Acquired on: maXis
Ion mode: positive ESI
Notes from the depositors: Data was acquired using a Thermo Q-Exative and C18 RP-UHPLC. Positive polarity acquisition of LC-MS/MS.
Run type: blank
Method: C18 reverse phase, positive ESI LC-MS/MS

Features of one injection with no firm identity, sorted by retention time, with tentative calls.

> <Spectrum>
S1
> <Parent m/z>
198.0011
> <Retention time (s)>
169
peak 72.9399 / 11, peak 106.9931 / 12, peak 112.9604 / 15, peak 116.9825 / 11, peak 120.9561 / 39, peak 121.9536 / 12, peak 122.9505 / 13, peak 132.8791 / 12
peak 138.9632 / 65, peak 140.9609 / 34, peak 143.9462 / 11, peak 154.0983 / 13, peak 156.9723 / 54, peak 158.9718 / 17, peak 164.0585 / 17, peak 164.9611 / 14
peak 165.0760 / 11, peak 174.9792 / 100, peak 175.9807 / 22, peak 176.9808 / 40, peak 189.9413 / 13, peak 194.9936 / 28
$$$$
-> Likely inorganic or metal-containing ion. Estimated probability 0.65.

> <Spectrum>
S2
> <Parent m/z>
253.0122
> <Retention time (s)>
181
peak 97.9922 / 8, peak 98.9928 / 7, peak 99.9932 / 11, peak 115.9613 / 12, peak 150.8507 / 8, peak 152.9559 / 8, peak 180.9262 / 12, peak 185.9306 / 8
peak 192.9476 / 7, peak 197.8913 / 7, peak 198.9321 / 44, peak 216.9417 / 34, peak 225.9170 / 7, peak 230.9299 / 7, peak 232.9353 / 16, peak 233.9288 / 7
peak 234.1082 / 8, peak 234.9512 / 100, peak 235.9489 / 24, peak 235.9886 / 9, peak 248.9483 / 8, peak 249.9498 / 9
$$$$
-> Likely inorganic or metal-containing ion. Estimated probability 0.65.

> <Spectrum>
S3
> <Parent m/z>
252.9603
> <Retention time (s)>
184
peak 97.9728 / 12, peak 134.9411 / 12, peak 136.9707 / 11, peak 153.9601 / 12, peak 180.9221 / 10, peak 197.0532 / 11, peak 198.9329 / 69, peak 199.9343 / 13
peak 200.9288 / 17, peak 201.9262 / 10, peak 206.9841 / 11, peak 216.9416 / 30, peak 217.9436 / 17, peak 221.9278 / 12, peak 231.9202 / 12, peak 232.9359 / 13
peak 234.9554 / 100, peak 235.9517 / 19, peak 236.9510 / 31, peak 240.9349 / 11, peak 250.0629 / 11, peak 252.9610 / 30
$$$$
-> Likely inorganic or metal-containing ion. Estimated probability 0.65.

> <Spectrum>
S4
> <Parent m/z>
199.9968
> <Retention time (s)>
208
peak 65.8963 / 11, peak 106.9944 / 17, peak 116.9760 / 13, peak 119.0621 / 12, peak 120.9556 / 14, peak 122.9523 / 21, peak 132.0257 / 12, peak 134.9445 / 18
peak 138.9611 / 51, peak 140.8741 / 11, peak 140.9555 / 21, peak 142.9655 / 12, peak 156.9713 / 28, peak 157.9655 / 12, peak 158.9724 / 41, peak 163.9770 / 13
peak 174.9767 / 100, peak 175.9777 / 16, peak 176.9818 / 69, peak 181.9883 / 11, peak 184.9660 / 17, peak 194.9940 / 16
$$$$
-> Likely inorganic or metal-containing ion. Estimated probability 0.65.

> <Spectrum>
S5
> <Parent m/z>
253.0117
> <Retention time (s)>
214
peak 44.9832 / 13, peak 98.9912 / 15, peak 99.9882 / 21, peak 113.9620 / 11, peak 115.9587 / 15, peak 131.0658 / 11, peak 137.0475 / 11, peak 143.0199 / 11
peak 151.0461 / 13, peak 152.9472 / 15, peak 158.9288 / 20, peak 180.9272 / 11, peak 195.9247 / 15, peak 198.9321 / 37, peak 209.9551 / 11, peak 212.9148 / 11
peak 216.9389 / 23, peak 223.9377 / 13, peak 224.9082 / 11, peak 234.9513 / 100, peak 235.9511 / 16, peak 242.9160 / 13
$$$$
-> Likely inorganic or metal-containing ion. Estimated probability 0.65.

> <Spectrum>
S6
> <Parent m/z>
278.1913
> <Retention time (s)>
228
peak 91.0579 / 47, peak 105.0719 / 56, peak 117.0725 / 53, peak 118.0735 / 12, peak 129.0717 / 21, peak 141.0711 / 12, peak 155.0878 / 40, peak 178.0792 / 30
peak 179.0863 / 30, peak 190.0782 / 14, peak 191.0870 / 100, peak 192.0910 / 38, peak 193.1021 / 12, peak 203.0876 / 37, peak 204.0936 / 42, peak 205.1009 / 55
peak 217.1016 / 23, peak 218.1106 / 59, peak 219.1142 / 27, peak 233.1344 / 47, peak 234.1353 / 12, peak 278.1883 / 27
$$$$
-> Ion formula C20H24N+; adduct and structure open. This scan alone may not settle the call.

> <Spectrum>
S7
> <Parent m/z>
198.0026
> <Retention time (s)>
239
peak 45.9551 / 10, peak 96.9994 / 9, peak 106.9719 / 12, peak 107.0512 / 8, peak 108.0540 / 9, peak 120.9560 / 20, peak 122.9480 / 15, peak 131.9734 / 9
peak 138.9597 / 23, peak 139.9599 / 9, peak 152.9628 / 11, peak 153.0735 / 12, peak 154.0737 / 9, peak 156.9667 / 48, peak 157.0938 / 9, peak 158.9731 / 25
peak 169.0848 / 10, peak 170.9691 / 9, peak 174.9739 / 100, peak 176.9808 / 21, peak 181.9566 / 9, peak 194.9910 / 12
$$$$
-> Likely inorganic or metal-containing ion. Estimated probability 0.65.

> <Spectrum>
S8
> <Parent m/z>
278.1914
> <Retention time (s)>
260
peak 91.0571 / 27, peak 105.0716 / 43 C8H9+, peak 115.0562 / 21, peak 117.0720 / 44, peak 118.0764 / 11, peak 129.0723 / 29, peak 155.0874 / 40 C12H11+, peak 178.0788 / 43 C14H10+•
peak 179.0859 / 34 C14H11+ (C6H13N lost), peak 191.0878 / 100 C15H11+ (C5H13N lost), peak 192.0917 / 51, peak 193.1030 / 23 C15H13+ (C5H11N lost), peak 203.0856 / 48, peak 204.0933 / 30, peak 205.1030 / 43 C16H13+ (C4H11N lost), peak 216.0951 / 10
peak 217.1031 / 17, peak 218.1105 / 83 C17H14+•, peak 219.1137 / 10, peak 233.1342 / 38 C18H17+ (C2H7N lost), peak 234.1339 / 20, peak 278.1911 / 32 C20H24N+ (precursor)
$$$$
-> Ion formula C20H24N+; adduct and structure open. This scan alone may not settle the call. Estimated probability 0.98.

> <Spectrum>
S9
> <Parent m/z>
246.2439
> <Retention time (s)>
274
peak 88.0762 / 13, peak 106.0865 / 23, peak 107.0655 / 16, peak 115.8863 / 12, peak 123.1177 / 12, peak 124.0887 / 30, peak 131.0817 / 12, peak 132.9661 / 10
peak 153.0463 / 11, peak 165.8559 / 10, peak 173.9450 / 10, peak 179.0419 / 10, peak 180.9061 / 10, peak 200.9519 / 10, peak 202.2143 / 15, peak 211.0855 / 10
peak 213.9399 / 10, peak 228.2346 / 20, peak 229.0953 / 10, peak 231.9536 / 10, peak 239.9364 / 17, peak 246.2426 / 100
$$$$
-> Precursor loses H2O to 228.2346. By mass alone: 106.0865 C4H12NO2+, 88.0762 C4H10NO+. Candidate ion formulas, none certain: C14H32NO2+ (30% of fragment height). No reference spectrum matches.

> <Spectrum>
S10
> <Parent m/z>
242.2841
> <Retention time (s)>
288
peak 45.9065 / 10, peak 92.0215 / 9, peak 100.1141 / 21, peak 101.1164 / 9, peak 127.0125 / 13, peak 130.1627 / 24, peak 142.1597 / 100 C9H20N+, peak 143.1616 / 9
peak 163.9669 / 9, peak 168.0573 / 11, peak 172.9580 / 9, peak 178.9489 / 10, peak 184.2049 / 21, peak 185.2066 / 9, peak 185.9000 / 9, peak 186.2229 / 23 C12H28N+ (C4H8 lost)
peak 191.9411 / 9, peak 200.9485 / 9, peak 203.9183 / 11, peak 218.9469 / 9, peak 239.9373 / 10, peak 242.2854 / 67 C16H36N+ (precursor)
$$$$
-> Ion formula C16H36N+; adduct and structure open. Class: Organonitrogen compounds. This scan alone may not settle the call. Estimated probability 0.95.

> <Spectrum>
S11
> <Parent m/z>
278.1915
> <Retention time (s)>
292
peak 91.0567 / 37, peak 105.0715 / 40 C8H9+, peak 115.0582 / 13, peak 117.0719 / 81, peak 129.0724 / 17, peak 141.0733 / 11, peak 155.0874 / 27 C12H11+, peak 178.0780 / 67
peak 179.0863 / 33 C14H11+ (C6H13N lost), peak 191.0872 / 100 C15H11+ (C5H13N lost), peak 192.0926 / 25, peak 193.1025 / 13 C15H13+ (C5H11N lost), peak 203.0877 / 40, peak 204.0930 / 35, peak 205.1018 / 56 C16H13+ (C4H11N lost), peak 206.1038 / 15
peak 217.1029 / 9, peak 218.1108 / 71 C17H14+•, peak 219.1133 / 13, peak 233.1335 / 90 C18H17+ (C2H7N lost), peak 234.1395 / 14, peak 278.1899 / 40 C20H24N+ (precursor)
$$$$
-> Ion formula C20H24N+; adduct and structure open. Class: Dibenzocycloheptenes. This scan alone may not settle the call. Estimated probability 0.98.

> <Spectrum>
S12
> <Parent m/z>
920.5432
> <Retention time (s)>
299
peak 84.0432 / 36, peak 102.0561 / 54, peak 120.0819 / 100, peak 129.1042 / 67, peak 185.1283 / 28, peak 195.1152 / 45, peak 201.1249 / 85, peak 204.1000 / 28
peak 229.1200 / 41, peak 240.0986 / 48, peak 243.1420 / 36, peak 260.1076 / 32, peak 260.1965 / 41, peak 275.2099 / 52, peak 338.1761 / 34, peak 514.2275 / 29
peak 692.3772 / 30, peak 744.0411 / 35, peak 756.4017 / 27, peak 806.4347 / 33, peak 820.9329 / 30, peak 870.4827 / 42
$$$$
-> By mass alone: 120.0819 C8H10N+, 102.0561 C4H8NO2+. Often a marker: 120.0819 (phenylalanine immonium); isomers are possible. No formula scored well. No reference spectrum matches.

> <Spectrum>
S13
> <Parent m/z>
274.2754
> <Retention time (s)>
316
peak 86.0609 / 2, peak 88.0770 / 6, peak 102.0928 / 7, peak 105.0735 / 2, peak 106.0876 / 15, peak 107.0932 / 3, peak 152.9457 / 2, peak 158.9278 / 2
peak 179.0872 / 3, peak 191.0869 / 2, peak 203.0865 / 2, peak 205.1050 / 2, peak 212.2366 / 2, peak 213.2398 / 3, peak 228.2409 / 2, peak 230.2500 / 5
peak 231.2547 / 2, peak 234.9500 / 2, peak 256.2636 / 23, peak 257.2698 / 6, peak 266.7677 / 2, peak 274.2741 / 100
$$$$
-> By mass alone: 106.0876 C4H12NO2+. No formula scored well. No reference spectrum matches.

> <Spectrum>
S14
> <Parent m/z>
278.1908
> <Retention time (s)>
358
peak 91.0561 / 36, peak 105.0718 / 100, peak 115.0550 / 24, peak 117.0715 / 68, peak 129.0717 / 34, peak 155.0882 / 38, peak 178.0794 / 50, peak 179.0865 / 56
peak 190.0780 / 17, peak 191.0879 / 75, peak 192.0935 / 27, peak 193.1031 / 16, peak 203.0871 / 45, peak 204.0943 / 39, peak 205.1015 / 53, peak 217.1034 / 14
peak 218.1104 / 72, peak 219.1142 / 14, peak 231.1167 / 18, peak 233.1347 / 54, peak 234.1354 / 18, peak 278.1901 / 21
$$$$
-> Best ion formula, uncertain: C20H24N+. This scan alone may not settle the call.

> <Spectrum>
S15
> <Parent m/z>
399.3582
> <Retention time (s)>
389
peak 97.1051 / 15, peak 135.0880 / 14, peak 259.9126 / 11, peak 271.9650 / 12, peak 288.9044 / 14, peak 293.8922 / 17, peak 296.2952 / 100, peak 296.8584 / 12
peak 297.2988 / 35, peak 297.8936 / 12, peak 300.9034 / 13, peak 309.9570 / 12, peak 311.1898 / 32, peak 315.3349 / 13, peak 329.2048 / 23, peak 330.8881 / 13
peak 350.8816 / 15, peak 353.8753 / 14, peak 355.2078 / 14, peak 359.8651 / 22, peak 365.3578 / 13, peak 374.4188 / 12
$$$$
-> Best ion formula, uncertain: C23H47N2O3+. This scan alone may not settle the call. Some main peaks are unassigned, so the spectrum may be mixed.

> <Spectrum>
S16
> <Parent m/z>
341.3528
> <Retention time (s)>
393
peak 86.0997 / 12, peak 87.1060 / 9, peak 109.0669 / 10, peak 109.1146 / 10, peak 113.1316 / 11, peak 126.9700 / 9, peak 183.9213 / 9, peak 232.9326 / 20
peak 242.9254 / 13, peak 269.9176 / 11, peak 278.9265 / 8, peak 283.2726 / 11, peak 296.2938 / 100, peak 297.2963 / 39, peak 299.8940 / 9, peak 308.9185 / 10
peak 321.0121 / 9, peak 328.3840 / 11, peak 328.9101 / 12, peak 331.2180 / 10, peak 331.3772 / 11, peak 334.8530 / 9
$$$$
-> Best ion formula, uncertain: C21H45N2O+. This scan alone may not settle the call. Some main peaks are unassigned, so the spectrum may be mixed.

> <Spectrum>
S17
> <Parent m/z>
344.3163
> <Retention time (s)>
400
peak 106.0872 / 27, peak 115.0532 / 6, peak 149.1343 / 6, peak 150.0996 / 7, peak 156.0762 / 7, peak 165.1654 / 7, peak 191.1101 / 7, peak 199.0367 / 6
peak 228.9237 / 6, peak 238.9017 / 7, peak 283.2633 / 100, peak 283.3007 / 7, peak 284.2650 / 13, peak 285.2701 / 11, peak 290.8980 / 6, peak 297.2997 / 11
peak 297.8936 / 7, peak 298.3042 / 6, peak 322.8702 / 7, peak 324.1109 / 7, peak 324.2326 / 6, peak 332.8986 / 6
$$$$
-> Ion formula C20H42NO3+; adduct and structure open. This scan alone may not settle the call.

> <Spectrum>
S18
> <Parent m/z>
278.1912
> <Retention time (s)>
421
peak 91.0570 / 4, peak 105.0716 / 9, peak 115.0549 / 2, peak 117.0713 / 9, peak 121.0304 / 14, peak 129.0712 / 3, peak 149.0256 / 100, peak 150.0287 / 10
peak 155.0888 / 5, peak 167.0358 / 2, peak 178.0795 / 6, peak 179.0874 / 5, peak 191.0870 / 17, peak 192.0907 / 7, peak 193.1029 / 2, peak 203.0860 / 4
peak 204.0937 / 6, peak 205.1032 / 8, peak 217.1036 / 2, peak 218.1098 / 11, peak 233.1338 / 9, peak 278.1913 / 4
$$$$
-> Ion formula C20H24N+; adduct and structure open.

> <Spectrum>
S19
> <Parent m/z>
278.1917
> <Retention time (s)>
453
peak 91.0569 / 32, peak 105.0719 / 43, peak 115.0567 / 24, peak 117.0722 / 66, peak 129.0720 / 27, peak 141.0731 / 19, peak 149.0260 / 46, peak 155.0880 / 37
peak 178.0782 / 30 C14H10+•, peak 179.0869 / 46 C14H11+ (C6H13N lost), peak 190.0791 / 17 C15H10+•, peak 191.0877 / 100 C15H11+ (C5H13N lost), peak 192.0943 / 29 C15H12+•, peak 203.0871 / 46, peak 204.0942 / 49 C16H12+•, peak 205.1027 / 57 C16H13+ (C4H11N lost)
peak 216.0940 / 14, peak 217.1019 / 23, peak 218.1106 / 82 C17H14+•, peak 219.1112 / 19, peak 233.1338 / 64 C18H17+ (C2H7N lost), peak 278.1916 / 36 C20H24N+ (precursor)
$$$$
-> Ion formula C20H24N+; adduct and structure open. This scan alone may not settle the call. Estimated probability 0.97.

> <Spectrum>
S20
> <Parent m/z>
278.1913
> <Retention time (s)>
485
peak 91.0570 / 45, peak 105.0715 / 68 C8H9+, peak 115.0562 / 12, peak 117.0728 / 64, peak 118.0750 / 10, peak 129.0735 / 9, peak 141.0722 / 15, peak 149.0249 / 24
peak 155.0857 / 46 C12H11+, peak 178.0790 / 39 C14H10+•, peak 179.0854 / 47, peak 191.0877 / 100 C15H11+ (C5H13N lost), peak 192.0932 / 30, peak 193.1011 / 19, peak 203.0868 / 46, peak 204.0957 / 30 C16H12+•
peak 205.1024 / 72 C16H13+ (C4H11N lost), peak 206.1078 / 10, peak 218.1107 / 68 C17H14+•, peak 219.1146 / 17, peak 233.1328 / 60, peak 278.1928 / 25 C20H24N+ (precursor)
$$$$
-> Ion formula C20H24N+; adduct and structure open. This scan alone may not settle the call. Estimated probability 0.98.

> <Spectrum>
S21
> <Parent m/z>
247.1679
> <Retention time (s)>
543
peak 69.0509 / 9, peak 83.0631 / 12, peak 85.0276 / 9, peak 107.0614 / 36 C6H7N2+, peak 124.0880 / 100 C6H10N3+, peak 125.1020 / 11, peak 148.0902 / 44, peak 149.0924 / 9
peak 150.0723 / 7, peak 162.0481 / 8, peak 165.1142 / 18 C8H13N4+ (C4H6N2 lost), peak 166.1198 / 8, peak 190.0646 / 7, peak 201.1683 / 7, peak 206.1356 / 10, peak 245.1862 / 9
$$$$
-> Ion formula C12H19N6+; adduct and structure open. This scan alone may not settle the call. Estimated probability 0.93.

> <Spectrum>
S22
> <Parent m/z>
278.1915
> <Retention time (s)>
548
peak 91.0570 / 31, peak 105.0715 / 35 C8H9+, peak 106.0745 / 13, peak 115.0559 / 14 C9H7+, peak 117.0712 / 44 C9H9+, peak 129.0724 / 24, peak 141.0704 / 12 C11H9+, peak 149.0262 / 25
peak 155.0877 / 48, peak 178.0784 / 26 C14H10+•, peak 179.0863 / 50 C14H11+ (C6H13N lost), peak 191.0867 / 100 C15H11+ (C5H13N lost), peak 192.0927 / 21, peak 193.1014 / 16, peak 203.0870 / 36, peak 204.0946 / 31 C16H12+•
peak 205.1027 / 63 C16H13+ (C4H11N lost), peak 217.1005 / 25, peak 218.1111 / 42 C17H14+•, peak 219.1125 / 16, peak 233.1343 / 46 C18H17+ (C2H7N lost), peak 278.1910 / 24 C20H24N+ (precursor)
$$$$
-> Ion formula C20H24N+; adduct and structure open. This scan alone may not settle the call. Estimated probability 0.98.
